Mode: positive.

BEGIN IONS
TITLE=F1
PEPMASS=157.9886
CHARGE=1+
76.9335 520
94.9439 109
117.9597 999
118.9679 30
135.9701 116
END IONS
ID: Reads as inorganic or metal-containing ion. (p = 0.80). Retention 727 s.

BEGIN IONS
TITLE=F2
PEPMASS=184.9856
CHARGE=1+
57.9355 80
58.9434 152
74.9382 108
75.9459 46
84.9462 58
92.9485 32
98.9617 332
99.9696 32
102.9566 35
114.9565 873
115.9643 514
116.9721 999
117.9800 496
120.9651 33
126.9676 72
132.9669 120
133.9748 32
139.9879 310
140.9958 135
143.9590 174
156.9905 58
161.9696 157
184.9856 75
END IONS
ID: Reads as inorganic or metal-containing ion. (p = 0.80). Retention 727 s.

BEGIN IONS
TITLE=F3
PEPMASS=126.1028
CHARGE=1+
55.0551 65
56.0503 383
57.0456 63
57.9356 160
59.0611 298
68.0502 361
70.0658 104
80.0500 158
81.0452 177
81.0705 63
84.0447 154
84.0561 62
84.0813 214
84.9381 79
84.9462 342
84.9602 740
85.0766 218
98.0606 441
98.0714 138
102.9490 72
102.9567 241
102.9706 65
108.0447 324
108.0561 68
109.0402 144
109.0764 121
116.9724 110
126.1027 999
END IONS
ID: Ion C6H12N3+, likely [M+H]+ of C6H11N3; structure open. Retention 728 s.

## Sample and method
Acquired on: Q Exactive Plus
Preparation in this study: Compound spotted (50 uL, 10 uM), swabbed, extracted immediately in 50% ethanol; LC-MS on Q Exactive Plus, positive mode.
Sample metadata: run type: standard; material: carnitine standard; method: positive mode, Q Exactive Plus
Data set: Swab revision data redo 11 22 2022 backup data
Keywords: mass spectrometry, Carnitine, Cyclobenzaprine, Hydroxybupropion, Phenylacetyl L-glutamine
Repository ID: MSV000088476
